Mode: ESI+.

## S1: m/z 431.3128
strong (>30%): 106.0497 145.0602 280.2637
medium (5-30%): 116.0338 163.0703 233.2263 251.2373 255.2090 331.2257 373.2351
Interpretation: Tentatively N-3-hydroxy-13-methyl-hexadecanoyl glycyl-serine, CC(C)CCCCCCCCCCCC(O)CC(=O)NCC(=O)NC(CO)C(=O)O or a related isomer (C22H42N2O6, [M+H]+). Class: Carboxylic acids and derivatives. Eluted at 332 s.
Chance of each structure for C22H42N2O6 [M+H]+: N-3-hydroxy-13-methyl-hexadecanoyl glycyl-serine, CC(C)CCCCCCCCCCCC(O)CC(=O)NCC(=O)NC(CO)C(=O)O (0.63) | CCCCCCCCCCCCCCC(O)CC(=O)NCC(=O)NC(CO)C(=O)O (in silico) (0.04) | not listed (0.33)
Annotated peaks: 106.0497 C3H8NO3+ | 116.0338 C4H6NO3+ | 145.0602 C5H9N2O3+ | 163.0703 C5H11N2O4+ | 233.2263 C17H29+ loss of C5H14N2O6 | 251.2373 C17H31O+ loss of C5H12N2O5 | 255.2090 C19H27+ loss of C3H16N2O6 | 280.2637 C18H34NO+ loss of C4H9NO5 | 331.2257 C21H31O3+ loss of CH12N2O3

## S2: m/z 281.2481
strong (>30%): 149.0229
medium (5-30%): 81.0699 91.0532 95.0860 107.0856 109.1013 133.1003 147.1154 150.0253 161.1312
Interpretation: Ion formula C18H33O2+; adduct and structure open. Some main peaks are unassigned, so the spectrum may be mixed. Eluted at 349 s.

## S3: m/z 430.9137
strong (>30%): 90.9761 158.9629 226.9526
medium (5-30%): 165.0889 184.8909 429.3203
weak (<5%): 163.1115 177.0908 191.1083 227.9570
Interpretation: Likely salt cluster ion: C6H6O12Na7+. Eluted at 504 s.

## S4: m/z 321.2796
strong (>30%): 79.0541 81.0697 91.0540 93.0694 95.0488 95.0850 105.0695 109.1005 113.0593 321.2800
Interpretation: A weak lead: FA 21:3, C21H36O2, [M+H]+. Eluted at 376 s.
Annotated peaks: 79.0541 C6H7+ | 81.0697 C6H9+ | 91.0540 C7H7+ | 93.0694 C7H9+ | 95.0488 C6H7O+ | 95.0850 C7H11+ | 105.0695 C8H9+ | 109.1005 C8H13+ | 113.0593 C6H9O2+ | 321.2800 precursor

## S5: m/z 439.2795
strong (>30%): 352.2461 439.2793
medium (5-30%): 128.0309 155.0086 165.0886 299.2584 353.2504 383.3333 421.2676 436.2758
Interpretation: Likely formula C21H40N2O6 ([M+Na]+, ion C21H40N2NaO6+). Eluted at 321 s.
Annotated peaks: 128.0309 C3H7NNaO3+ | 165.0886 C8H14NaO2+ | 299.2584 C18H35O3+ loss of C3H5N2NaO3 | 421.2676 C21H38N2NaO5+ loss of H2O

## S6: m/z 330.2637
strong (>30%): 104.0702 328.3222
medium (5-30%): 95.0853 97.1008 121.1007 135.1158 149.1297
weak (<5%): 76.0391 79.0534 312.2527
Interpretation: Ion formula C18H36NO4+; adduct and structure open. Some main peaks are unassigned, so the spectrum may be mixed. Eluted at 343 s.

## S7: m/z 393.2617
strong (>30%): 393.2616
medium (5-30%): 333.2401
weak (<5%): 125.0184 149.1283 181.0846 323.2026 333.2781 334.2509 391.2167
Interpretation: Ion formula probably C21H38NaO5+. A better scan would help confirm this. Eluted at 388 s.
Chance of each structure for C21H38O5 [M+Na]+: 1,4r-diacetoxy-2r-hydroxy-n-heptadeca-16-ene, C=CCCCCCCCCCCCC(CC(O)COC(C)=O)OC(C)=O (0.07) | 1,2r-diacetoxy-4r-hydroxy-n-heptadeca-16-ene, C=CCCCCCCCCCCCC(O)CC(COC(C)=O)OC(C)=O (0.03) | not listed (0.90)
Annotated peaks: 181.0846 C10H13O3+ | 334.2509 C21H34O3+• | 393.2616 precursor

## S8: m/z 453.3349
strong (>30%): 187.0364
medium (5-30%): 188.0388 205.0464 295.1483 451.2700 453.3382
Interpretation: Ion formula probably C28H46NaO3+. Eluted at 500 s.
Chance of each structure for C28H46O3 [M+Na]+: Cc1c(O)cc2c(c1C=O)OC(C)(CCCC(C)CCCC(C)CCCC(C)C)CC2 (0.11) | Cc1cc(O)c(C=O)c2c1OC(C)(CCCC(C)CCCC(C)CCCC(C)C)CC2 (0.10) | CC(=O)c1c(O)ccc2c1OC(C)(CCCC(C)CCCC(C)CCCC(C)C)CC2 (0.06) | CC(=O)c1cc2c(cc1O)OC(C)(CCCC(C)CCCC(C)CCCC(C)C)CC2 (0.04) | not listed (0.69)
Annotated peaks: 187.0364 C9H8NaO3+

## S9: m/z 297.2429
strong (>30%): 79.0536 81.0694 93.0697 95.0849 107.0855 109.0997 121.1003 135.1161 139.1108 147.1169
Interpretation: Likely the lipid FA 18:2;O (C18H32O3, [M+H]+). Eluted at 354 s.
Annotated peaks: 79.0536 C6H7+ | 81.0694 C6H9+ | 93.0697 C7H9+ | 95.0849 C7H11+ | 107.0855 C8H11+ loss of C10H22O3 | 109.0997 C8H13+ loss of C10H20O3 | 121.1003 C9H13+ loss of C9H20O3 | 135.1161 C10H15+ loss of C8H18O3 | 139.1108 C9H15O+ loss of C9H18O2 | 147.1169 C11H15+ loss of C7H18O3

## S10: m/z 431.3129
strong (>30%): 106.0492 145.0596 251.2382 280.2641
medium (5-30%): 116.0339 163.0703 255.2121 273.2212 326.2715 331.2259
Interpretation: Tentatively N-3-hydroxy-13-methyl-hexadecanoyl glycyl-serine, CC(C)CCCCCCCCCCCC(O)CC(=O)NCC(=O)NC(CO)C(=O)O or a related isomer (C22H42N2O6, [M+H]+). Class: Carboxylic acids and derivatives. Eluted at 334 s.
Chance of each structure for C22H42N2O6 [M+H]+: N-3-hydroxy-13-methyl-hexadecanoyl glycyl-serine, CC(C)CCCCCCCCCCCC(O)CC(=O)NCC(=O)NC(CO)C(=O)O (0.62) | CCCCCCCCCCCCCCC(O)CC(=O)NCC(=O)NC(CO)C(=O)O (in silico) (0.04) | not listed (0.34)
Annotated peaks: 106.0492 C3H8NO3+ | 116.0339 C4H6NO3+ | 145.0596 C5H9N2O3+ | 163.0703 C5H11N2O4+ | 273.2212 C19H29O+ loss of C3H14N2O5 | 280.2641 C18H34NO+ loss of C4H9NO5 | 331.2259 C21H31O3+ loss of CH12N2O3

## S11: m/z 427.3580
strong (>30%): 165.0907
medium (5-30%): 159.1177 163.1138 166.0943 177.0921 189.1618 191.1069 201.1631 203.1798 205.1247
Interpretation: Ion formula probably C29H47O2+. Eluted at 413 s.
Chance of each structure for C29H46O2 [M+H]+: CC(C)=CCCC(C)=CCCC(C)CCCC1(C)CCc2c(C)c(O)c(C)c(C)c2O1 (0.43) | CC(C)=CCCC(C)=CCCC(C)=CCCC(C)CCc1c(C)c(O)c(C)c(C)c1O (0.04) | not listed (0.53)
Annotated peaks: 165.0907 C10H13O2+ | 189.1618 C14H21+ | 191.1069 C12H15O2+ | 201.1631 C15H21+ | 203.1798 C15H23+

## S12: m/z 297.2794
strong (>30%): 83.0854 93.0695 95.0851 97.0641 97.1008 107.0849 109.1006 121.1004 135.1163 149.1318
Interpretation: Likely formula C19H36O2 ([M+H]+, ion C19H37O2+). Class: Fatty Acyls. Eluted at 405 s.
Annotated peaks: 83.0854 C6H11+ | 93.0695 C7H9+ | 95.0851 C7H11+ | 97.0641 C6H9O+ | 97.1008 C7H13+ | 107.0849 C8H11+ loss of C11H26O2 | 109.1006 C8H13+ loss of C11H24O2 | 121.1004 C9H13+ loss of C10H24O2 | 135.1163 C10H15+ loss of C9H22O2 | 149.1318 C11H17+ loss of C8H20O2

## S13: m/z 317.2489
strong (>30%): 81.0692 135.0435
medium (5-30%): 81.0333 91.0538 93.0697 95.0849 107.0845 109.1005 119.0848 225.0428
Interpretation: Ion formula C21H33O2+; adduct and structure open. A better scan would help confirm this. Eluted at 317 s.
Annotated peaks: 81.0333 C5H5O+ | 81.0692 C6H9+ | 91.0538 C7H7+ | 93.0697 C7H9+ | 95.0849 C7H11+ | 107.0845 C8H11+ | 109.1005 C8H13+ | 119.0848 C9H11+ loss of C12H22O2 | 135.0435 C8H7O2+ loss of C13H26

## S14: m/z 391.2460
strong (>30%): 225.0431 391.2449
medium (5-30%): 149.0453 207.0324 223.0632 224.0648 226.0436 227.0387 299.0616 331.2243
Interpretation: Likely siloxane background ion. Eluted at 355 s.

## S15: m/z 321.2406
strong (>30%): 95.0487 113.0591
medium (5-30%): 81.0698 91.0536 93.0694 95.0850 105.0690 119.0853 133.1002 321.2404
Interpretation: Ion formula C18H34NaO3+; adduct and structure open. Class: Fatty Acyls. This ion alone may not settle the call. Eluted at 371 s.
Annotated peaks: 81.0698 C6H9+ | 91.0536 C7H7+ | 93.0694 C7H9+ | 95.0487 C6H7O+ | 95.0850 C7H11+ | 105.0690 C8H9+ | 113.0591 C6H9O2+ | 119.0853 C9H11+ | 133.1002 C10H13+ loss of C8H21NaO3 | 321.2404 precursor

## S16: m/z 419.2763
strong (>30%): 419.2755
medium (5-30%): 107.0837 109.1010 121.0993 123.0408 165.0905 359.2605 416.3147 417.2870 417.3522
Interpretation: Ion formula probably C23H40NaO5+. Eluted at 403 s.
Chance of each structure for C23H40O5 [M+Na]+: Pimilprost, CCCCC(C)CC(O)C=CC1C(O)CC2CC(CCOCC(=O)OC)CC21 (0.40) | not listed (0.60)
Annotated peaks: 109.1010 C8H13+ | 123.0408 C5H8NaO2+ | 165.0905 C10H13O2+ | 419.2755 precursor

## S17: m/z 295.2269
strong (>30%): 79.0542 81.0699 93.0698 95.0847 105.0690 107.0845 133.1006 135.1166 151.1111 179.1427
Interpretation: Likely formula C18H30O3 ([M+H]+, ion C18H31O3+). Eluted at 340 s.
Annotated peaks: 79.0542 C6H7+ | 81.0699 C6H9+ | 93.0698 C7H9+ | 95.0847 C7H11+ | 105.0690 C8H9+ loss of C10H22O3 | 107.0845 C8H11+ loss of C10H20O3 | 133.1006 C10H13+ loss of C8H18O3 | 135.1166 C10H15+ loss of C8H16O3 | 151.1111 C10H15O+ loss of C8H16O2 | 179.1427 C12H19O+ loss of C6H12O2

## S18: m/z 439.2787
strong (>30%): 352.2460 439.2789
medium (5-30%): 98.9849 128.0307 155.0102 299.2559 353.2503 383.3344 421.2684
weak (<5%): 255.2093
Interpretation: Likely formula C21H40N2O6 ([M+Na]+, ion C21H40N2NaO6+). Eluted at 320 s.
Annotated peaks: 128.0307 C3H7NNaO3+ | 255.2093 C19H27+ loss of C2H13N2NaO6 | 299.2559 C18H35O3+ loss of C3H5N2NaO3 | 421.2684 C21H38N2NaO5+ loss of H2O | 439.2789 precursor

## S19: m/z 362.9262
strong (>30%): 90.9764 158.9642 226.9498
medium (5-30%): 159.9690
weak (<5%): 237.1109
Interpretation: Likely salt cluster ion: C5H5O10Na6+. Eluted at 482 s.

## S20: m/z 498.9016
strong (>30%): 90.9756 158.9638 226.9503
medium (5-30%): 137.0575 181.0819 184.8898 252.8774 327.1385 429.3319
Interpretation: Likely salt cluster ion: C7H3O10F6Na6+. Eluted at 490 s.

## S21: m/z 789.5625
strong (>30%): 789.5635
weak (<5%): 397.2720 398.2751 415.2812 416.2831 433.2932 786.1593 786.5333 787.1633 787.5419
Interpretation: Likely CC(CCC(=O)O)C1CCC2C3C(O)CC4CC(OC(=O)CCC(C)C5CCC6C7CCC8CC(O)CCC8(C)C7CC(O)C56C)CCC4(C)C3CCC12C or a close isomer (C48H78O7, [M+Na]+). Eluted at 447 s.

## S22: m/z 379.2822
strong (>30%): 95.0850 121.0996 377.2665 379.2843
medium (5-30%): 81.0703 95.0473 107.0860 109.1005 113.0599 135.1159
Interpretation: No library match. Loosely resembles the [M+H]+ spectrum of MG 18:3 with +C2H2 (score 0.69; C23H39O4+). Candidate ion formulas, none certain: C21H40NaO4+, score 0.09. Fragments with one fitting formula: 135.1159 C10H15+, 113.0599 C6H9O2+, 109.1005 C8H13+, 107.0860 C8H11+, 95.0850 C7H11+, 81.0703 C6H9+. Eluted at 402 s.

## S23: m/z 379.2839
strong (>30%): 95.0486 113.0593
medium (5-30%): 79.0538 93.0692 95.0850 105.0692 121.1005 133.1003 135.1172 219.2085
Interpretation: Likely formula C23H38O4 ([M+H]+, ion C23H39O4+). Eluted at 396 s.
Chance of each structure for C23H38O4 [M+H]+: Persenone A, CCCCCC=CCC=CCCCCCC=CC(=O)CC(O)COC(C)=O (0.49) | not listed (0.51)
Annotated peaks: 79.0538 C6H7+ | 93.0692 C7H9+ | 95.0486 C6H7O+ | 95.0850 C7H11+ | 105.0692 C8H9+ | 113.0593 C6H9O2+ | 121.1005 C9H13+ | 133.1003 C10H13+ | 135.1172 C10H15+ | 219.2085 C16H27+ loss of C7H12O4

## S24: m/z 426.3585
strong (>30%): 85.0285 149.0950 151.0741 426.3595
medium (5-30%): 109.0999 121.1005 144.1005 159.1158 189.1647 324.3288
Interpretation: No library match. Candidate ion formulas, none certain: C25H48NO4+, score 0.68. Top candidate: [M+H]+ of C25H47NO4. Assuming C25H48NO4+: main product ions: 159.1158 C12H15+, 151.0741 C9H11O2+, 149.0950 C10H13O+, 144.1005 C7H14NO2+, 121.1005 C9H13+, 109.0999 C8H13+, 85.0285 C4H5O2+. Eluted at 358 s.

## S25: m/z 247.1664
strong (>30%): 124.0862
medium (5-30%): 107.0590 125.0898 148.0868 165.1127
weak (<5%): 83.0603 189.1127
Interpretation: Ion formula probably C12H19N6+. Eluted at 501 s.
Annotated peaks: 107.0590 C6H7N2+ loss of C6H12N4 | 124.0862 C6H10N3+ loss of C6H9N3 | 148.0868 C8H10N3+ loss of C4H9N3 | 165.1127 C8H13N4+ loss of C4H6N2

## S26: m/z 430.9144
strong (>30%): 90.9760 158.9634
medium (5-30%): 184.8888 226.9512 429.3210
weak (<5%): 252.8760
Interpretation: Likely salt cluster ion: C6H6O12Na7+. Eluted at 473 s.

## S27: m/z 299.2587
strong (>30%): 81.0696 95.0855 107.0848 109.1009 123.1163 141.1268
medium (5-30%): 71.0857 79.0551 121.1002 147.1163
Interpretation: Tentatively 10-Oxooctadecanoic acid, CCCCCCCCC(=O)CCCCCCCCC(=O)O (C18H34O3, [M+H]+). Class: Fatty Acyls. Eluted at 368 s.
Chance of each structure for C18H34O3 [M+H]+: 10-Oxooctadecanoic acid, CCCCCCCCC(=O)CCCCCCCCC(=O)O (0.65) | not listed (0.35)
Annotated peaks: 71.0857 C5H11+ | 81.0696 C6H9+ | 95.0855 C7H11+ | 107.0848 C8H11+ loss of C10H24O3 | 109.1009 C8H13+ loss of C10H22O3 | 121.1002 C9H13+ loss of C9H22O3 | 123.1163 C9H15+ loss of C9H20O3 | 141.1268 C9H17O+ loss of C9H18O2 | 147.1163 C11H15+ loss of C7H20O3

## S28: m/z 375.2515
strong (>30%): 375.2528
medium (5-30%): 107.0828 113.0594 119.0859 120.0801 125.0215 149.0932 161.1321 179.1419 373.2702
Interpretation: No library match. No formula scored well. Fragments with one fitting formula: 161.1321 C12H17+, 119.0859 C9H11+. Eluted at 387 s.

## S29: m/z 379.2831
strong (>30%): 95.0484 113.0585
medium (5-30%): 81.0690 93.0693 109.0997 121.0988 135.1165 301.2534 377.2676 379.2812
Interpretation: Likely formula C23H38O4 ([M+H]+, ion C23H39O4+). Eluted at 397 s.
Chance of each structure for C23H38O4 [M+H]+: Persenone A, CCCCCC=CCC=CCCCCCC=CC(=O)CC(O)COC(C)=O (0.49) | not listed (0.51)
Annotated peaks: 81.0690 C6H9+ | 93.0693 C7H9+ | 95.0484 C6H7O+ | 109.0997 C8H13+ | 113.0585 C6H9O2+ | 135.1165 C10H15+ | 301.2534 C21H33O+ loss of C2H6O3 | 379.2812 precursor

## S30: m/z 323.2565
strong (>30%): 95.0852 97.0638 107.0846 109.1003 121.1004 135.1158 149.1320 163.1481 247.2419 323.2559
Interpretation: Ion formula probably C18H36NaO3+. Eluted at 359 s.
Chance of each structure for C18H36O3 [M+Na]+: 18-hydroxyoctadecanoic acid, O=C(O)CCCCCCCCCCCCCCCCCO (0.24) | 10(S)-Hydroxyoctadecanoic acid, CCCCCCCCC(O)CCCCCCCCC(=O)O (0.11) | 9-hydroxy-octadecanoate, CCCCCCCCCC(O)CCCCCCCC(=O)O (0.04) | 11-Hydroxystearic acid, CCCCCCCC(O)CCCCCCCCCC(=O)O (0.04) | not listed (0.57)
Annotated peaks: 95.0852 C7H11+ | 97.0638 C6H9O+ | 107.0846 C8H11+ | 109.1003 C8H13+ | 121.1004 C9H13+ | 135.1158 C10H15+ loss of C8H21NaO3 | 149.1320 C11H17+ loss of C7H19NaO3 | 163.1481 C12H19+ loss of C6H17NaO3 | 247.2419 C18H31+ loss of H5NaO3 | 323.2559 precursor

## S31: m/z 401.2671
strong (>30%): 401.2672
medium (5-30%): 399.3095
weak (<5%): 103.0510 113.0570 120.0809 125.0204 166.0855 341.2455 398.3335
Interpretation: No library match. No formula scored well. Precursor loses C2H4O2 to 341.2455. Eluted at 393 s.

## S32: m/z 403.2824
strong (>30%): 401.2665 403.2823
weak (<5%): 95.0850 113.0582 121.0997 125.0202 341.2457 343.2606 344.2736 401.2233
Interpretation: Likely formula C23H40O4 ([M+Na]+, ion C23H40NaO4+). Eluted at 402 s.

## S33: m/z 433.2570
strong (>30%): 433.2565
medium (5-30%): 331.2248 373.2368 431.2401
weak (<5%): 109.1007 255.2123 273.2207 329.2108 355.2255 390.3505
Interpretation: Likely formula C23H38O6 ([M+Na]+, ion C23H38NaO6+). Eluted at 326 s.
Annotated peaks: 109.1007 C8H13+ | 273.2207 C19H29O+ loss of C4H9NaO5 | 329.2108 C21H29O3+ loss of C2H9NaO3 | 355.2255 C23H31O3+ loss of H7NaO3 | 373.2368 C23H33O4+ loss of H5NaO2 | 433.2565 precursor

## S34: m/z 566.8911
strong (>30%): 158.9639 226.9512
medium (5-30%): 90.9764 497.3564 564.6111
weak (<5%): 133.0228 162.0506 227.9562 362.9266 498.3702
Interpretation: Likely inorganic or metal-containing ion. Eluted at 511 s.

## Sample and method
Source: Homo sapiens
Mass spectrometer: maXis
Sample: material: homogenized human fecal material; method: positive polarity, maXis Q-TOF
Project: NIST Human Fecal Material Standards Positive Polarity Q-TOF
